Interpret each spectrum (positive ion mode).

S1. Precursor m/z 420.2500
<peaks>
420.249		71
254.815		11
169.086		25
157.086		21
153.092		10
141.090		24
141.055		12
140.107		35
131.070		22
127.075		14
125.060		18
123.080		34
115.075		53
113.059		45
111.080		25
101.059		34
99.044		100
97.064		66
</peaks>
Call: Fragments with one fitting formula: 169.086 C9H13O3+, 157.086 C8H13O3+, 140.107 C8H14NO+, 131.070 C6H11O3+, 127.075 C7H11O2+, 125.060 C7H9O2+, 123.080 C8H11O+, 115.075 C6H11O2+, 113.059 C6H9O2+, 111.080 C7H11O+, 101.059 C5H9O2+, 99.044 C5H7O2+. Observed at 4.2 min.

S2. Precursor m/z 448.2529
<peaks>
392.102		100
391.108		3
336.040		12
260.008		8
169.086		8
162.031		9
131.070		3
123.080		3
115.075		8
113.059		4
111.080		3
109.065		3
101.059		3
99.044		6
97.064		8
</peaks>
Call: Fragments with one fitting formula: 115.075 C6H11O2+, 99.044 C5H7O2+, 97.064 C6H9O+. Observed at 4.2 min.

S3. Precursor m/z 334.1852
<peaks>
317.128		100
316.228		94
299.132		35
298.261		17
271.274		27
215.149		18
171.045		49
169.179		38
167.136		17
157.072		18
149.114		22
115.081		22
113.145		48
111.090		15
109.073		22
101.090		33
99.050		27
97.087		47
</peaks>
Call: Composition C15H28NO7+; not identified further. A better scan would help confirm this. Observed at 3.9 min.

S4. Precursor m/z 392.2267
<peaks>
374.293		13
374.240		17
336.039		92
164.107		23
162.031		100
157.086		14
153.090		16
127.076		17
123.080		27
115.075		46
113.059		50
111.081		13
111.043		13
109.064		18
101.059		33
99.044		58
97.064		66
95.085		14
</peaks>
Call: Best ion formula, uncertain: C18H34NO8+. A better scan would help confirm this. (p = 0.70). Observed at 4.2 min.
Annotated peaks: 95.085 = C7H11+; 97.064 = C6H9O+; 99.044 = C5H7O2+; 101.059 = C5H9O2+; 109.064 = C7H9O+; 111.043 = C6H7O2+; 111.081 = C7H11O+; 113.059 = C6H9O2+; 115.075 = C6H11O2+; 123.080 = C8H11O+; 127.076 = C7H11O2+; 153.090 = C9H13O2+; 157.086 = C8H13O3+; 162.031 = C9H6O3+•; 164.107 = C10H14NO+

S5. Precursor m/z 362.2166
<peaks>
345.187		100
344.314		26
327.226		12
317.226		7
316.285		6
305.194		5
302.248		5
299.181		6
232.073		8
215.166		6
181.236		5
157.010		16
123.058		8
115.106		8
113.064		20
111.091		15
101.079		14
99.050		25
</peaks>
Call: Composition C17H32NO7+; not identified further. A better scan would help confirm this. Observed at 4.3 min.

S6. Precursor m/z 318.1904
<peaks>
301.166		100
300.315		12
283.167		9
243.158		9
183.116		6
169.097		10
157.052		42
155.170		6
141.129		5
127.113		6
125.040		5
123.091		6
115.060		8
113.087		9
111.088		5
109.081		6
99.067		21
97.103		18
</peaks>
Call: Best ion formula, uncertain: C15H28NO6+. A better scan would help confirm this. Observed at 4.0 min.

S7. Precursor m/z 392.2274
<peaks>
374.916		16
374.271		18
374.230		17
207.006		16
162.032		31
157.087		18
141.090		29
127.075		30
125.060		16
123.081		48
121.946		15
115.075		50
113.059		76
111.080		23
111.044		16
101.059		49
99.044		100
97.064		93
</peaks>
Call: Best ion formula, uncertain: C18H34NO8+. (p = 0.64). Observed at 4.0 min.
Annotated peaks: 97.064 = C6H9O+; 99.044 = C5H7O2+; 101.059 = C5H9O2+; 111.044 = C6H7O2+; 111.080 = C7H11O+; 113.059 = C6H9O2+; 115.075 = C6H11O2+; 123.081 = C8H11O+; 125.060 = C7H9O2+; 127.075 = C7H11O2+; 141.090 = C8H13O2+; 162.032 = C9H6O3+•

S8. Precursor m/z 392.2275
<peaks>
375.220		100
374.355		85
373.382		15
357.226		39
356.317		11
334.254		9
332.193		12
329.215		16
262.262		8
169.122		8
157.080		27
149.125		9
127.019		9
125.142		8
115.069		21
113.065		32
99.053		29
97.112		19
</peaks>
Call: Best ion formula, uncertain: C18H34NO8+. A better scan would help confirm this. Much of the strong signal is not assigned to this ion. Observed at 3.8 min.

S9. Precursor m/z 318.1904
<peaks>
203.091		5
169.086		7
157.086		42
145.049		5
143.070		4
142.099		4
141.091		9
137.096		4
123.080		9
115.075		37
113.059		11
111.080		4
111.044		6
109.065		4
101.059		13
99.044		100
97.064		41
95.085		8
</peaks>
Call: Ion C15H28NO6+, likely [M+NH4]+ of C15H24O6; structure open. (p = 0.87). Observed at 4.0 min.
Candidates for C15H24O6 [M+NH4]+, with the chance of each: CC=COC1C(C2COC(C)(C)O2)OC2OC(C)(C)OC21, p=0.11; none of these, p=0.89
Annotated peaks: 95.085 = C7H11+; 97.064 = C6H9O+; 99.044 = C5H7O2+; 101.059 = C5H9O2+; 109.065 = C7H9O+; 111.044 = C6H7O2+; 111.080 = C7H11O+; 113.059 = C6H9O2+; 115.075 = C6H11O2+; 123.080 = C8H11O+; 137.096 = C9H13O+; 141.091 = C8H13O2+; 143.070 = C7H11O3+; 145.049 = C6H9O4+; 157.086 = C8H13O3+; 169.086 = C9H13O3+; 203.091 = C9H15O5+

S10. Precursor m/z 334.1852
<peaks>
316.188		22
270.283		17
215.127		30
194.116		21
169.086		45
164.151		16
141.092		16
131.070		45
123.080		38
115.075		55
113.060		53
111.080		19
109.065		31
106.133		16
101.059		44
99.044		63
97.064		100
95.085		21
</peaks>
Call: Ion C15H28NO7+, likely [M+NH4]+ of C15H24O7; structure open. A better scan would help confirm this. (p = 0.75). Observed at 4.3 min.
Annotated peaks: 95.085 = C7H11+; 97.064 = C6H9O+; 99.044 = C5H7O2+; 101.059 = C5H9O2+; 109.065 = C7H9O+; 111.080 = C7H11O+; 113.060 = C6H9O2+; 115.075 = C6H11O2+; 123.080 = C8H11O+; 131.070 = C6H11O3+; 169.086 = C9H13O3+; 215.127 = C11H19O4+

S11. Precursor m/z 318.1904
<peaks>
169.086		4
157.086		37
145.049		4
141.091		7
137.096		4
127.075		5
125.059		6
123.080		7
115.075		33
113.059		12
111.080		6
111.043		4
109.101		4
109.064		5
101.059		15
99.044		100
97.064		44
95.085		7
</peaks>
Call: Ion C15H28NO6+, likely [M+NH4]+ of C15H24O6; structure open. (p = 0.88). Observed at 4.2 min.
Candidates for C15H24O6 [M+NH4]+, with the chance of each: CC=COC1C(C2COC(C)(C)O2)OC2OC(C)(C)OC21, p=0.11; none of these, p=0.89
Annotated peaks: 95.085 = C7H11+; 97.064 = C6H9O+; 99.044 = C5H7O2+; 101.059 = C5H9O2+; 109.064 = C7H9O+; 111.080 = C7H11O+; 113.059 = C6H9O2+; 115.075 = C6H11O2+; 123.080 = C8H11O+; 125.059 = C7H9O2+; 127.075 = C7H11O2+; 137.096 = C9H13O+; 141.091 = C8H13O2+; 157.086 = C8H13O3+; 169.086 = C9H13O3+

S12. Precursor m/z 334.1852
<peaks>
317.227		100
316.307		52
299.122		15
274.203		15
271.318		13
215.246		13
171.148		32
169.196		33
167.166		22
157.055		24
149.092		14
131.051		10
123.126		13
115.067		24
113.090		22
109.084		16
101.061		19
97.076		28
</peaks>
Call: Composition C15H28NO7+; not identified further. A better scan would help confirm this. Much of the strong signal is not assigned to this ion. Observed at 4.3 min.

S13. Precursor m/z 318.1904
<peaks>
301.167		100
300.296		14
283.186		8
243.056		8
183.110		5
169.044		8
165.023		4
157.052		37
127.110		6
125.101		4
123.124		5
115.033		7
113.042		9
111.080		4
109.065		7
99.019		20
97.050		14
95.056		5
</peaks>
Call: Composition C15H28NO6+; not identified further. A better scan would help confirm this. Observed at 4.2 min.

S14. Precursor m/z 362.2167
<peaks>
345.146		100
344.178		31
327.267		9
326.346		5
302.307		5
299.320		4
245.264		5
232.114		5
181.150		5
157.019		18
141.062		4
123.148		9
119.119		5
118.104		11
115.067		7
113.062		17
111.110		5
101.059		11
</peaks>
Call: Best ion formula, uncertain: C17H32NO7+. A better scan would help confirm this. Much of the strong signal is not assigned to this ion. Observed at 4.1 min.

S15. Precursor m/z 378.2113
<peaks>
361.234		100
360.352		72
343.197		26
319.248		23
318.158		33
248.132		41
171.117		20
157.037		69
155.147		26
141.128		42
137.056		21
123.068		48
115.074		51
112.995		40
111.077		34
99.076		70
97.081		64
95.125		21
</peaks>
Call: Best ion formula, uncertain: C17H32NO8+. A better scan would help confirm this. Observed at 4.3 min.

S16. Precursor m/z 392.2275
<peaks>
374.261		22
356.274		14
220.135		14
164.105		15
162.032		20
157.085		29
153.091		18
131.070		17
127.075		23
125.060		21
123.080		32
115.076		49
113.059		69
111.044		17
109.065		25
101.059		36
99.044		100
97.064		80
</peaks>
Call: Best ion formula, uncertain: C18H34NO8+. (p = 0.64). Observed at 3.8 min.
Annotated peaks: 97.064 = C6H9O+; 99.044 = C5H7O2+; 101.059 = C5H9O2+; 109.065 = C7H9O+; 111.044 = C6H7O2+; 113.059 = C6H9O2+; 115.076 = C6H11O2+; 123.080 = C8H11O+; 125.060 = C7H9O2+; 127.075 = C7H11O2+; 131.070 = C6H11O3+; 153.091 = C9H13O2+; 157.085 = C8H13O3+; 162.032 = C9H6O3+•

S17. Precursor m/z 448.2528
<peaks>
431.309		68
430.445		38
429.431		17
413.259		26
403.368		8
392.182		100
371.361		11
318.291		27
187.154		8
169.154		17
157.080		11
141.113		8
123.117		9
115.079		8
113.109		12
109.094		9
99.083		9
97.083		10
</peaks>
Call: Fragments with one fitting formula: 141.113 C6H13N4+, 123.117 C9H15+. Observed at 4.0 min.

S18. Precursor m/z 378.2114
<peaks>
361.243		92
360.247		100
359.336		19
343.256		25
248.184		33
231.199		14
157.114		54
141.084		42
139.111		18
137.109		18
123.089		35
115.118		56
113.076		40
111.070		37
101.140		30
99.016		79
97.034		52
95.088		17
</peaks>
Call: Best ion formula, uncertain: C17H32NO8+. A better scan would help confirm this. Much of the strong signal is not assigned to this ion. Observed at 3.9 min.

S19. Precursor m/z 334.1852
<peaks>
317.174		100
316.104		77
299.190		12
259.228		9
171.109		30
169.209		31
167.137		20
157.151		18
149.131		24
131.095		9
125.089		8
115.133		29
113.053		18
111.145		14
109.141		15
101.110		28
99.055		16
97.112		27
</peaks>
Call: Composition C15H28NO7+; not identified further. A better scan would help confirm this. Much of the strong signal is not assigned to this ion. Observed at 4.1 min.

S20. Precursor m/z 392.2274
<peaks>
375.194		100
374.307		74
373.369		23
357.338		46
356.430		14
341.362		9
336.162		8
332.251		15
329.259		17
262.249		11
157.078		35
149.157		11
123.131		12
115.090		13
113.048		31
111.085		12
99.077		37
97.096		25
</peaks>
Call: Best ion formula, uncertain: C18H34NO8+. A better scan would help confirm this. Much of the strong signal is not assigned to this ion. Observed at 4.0 min.

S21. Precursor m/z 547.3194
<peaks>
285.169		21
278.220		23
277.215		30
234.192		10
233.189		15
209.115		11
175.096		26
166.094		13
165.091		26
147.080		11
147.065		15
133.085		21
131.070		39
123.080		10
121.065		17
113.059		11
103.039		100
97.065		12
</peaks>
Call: Formula candidates: C26H47N2O10+, score 0.10. Fragments with one fitting formula: 133.085 C6H13O3+, 131.070 C6H11O3+, 123.080 C8H11O+, 121.065 C8H9O+, 103.039 C4H7O3+, 97.065 C6H9O+. Observed at 4.0 min.

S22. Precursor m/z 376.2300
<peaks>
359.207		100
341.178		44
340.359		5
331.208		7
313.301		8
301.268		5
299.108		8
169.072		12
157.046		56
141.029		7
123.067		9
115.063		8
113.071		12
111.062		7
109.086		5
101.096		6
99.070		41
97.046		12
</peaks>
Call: Fragments with one fitting formula: 141.029 C5H5N2O3+, 101.096 C6H13O+. Observed at 3.8 min.

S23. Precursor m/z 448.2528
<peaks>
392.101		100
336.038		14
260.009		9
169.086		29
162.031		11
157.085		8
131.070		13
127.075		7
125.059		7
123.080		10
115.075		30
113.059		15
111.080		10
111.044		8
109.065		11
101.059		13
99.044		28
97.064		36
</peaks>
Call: Fragments with one fitting formula: 157.085 C8H13O3+, 131.070 C6H11O3+, 127.075 C7H11O2+, 125.059 C7H9O2+, 123.080 C8H11O+, 115.075 C6H11O2+, 113.059 C6H9O2+, 111.080 C7H11O+, 111.044 C6H7O2+, 109.065 C7H9O+, 101.059 C5H9O2+, 99.044 C5H7O2+, 97.064 C6H9O+. Observed at 4.0 min.

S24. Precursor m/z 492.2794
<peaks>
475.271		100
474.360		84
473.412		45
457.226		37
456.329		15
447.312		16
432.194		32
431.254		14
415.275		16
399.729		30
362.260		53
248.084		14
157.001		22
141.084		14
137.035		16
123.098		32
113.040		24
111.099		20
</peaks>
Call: Best ion formula, uncertain: C23H42NO10+. A better scan would help confirm this. Much of the strong signal is not assigned to this ion. Observed at 4.3 min.

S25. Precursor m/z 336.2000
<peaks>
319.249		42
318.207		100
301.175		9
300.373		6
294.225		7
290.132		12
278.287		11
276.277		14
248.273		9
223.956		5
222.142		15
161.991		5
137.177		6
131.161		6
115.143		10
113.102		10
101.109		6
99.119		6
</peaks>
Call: Best ion formula, uncertain: C15H30NO7+. Another ion of the same compound would help confirm this. Observed at 4.1 min.

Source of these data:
Organism or sample type: Homo sapiens
MS platform: LTQ Velos ETD
Sample metadata: material: blood plasma; clinical group: reference population, no known metabolic disease; method: LC-MS/MS lipidomics positive mode
Title: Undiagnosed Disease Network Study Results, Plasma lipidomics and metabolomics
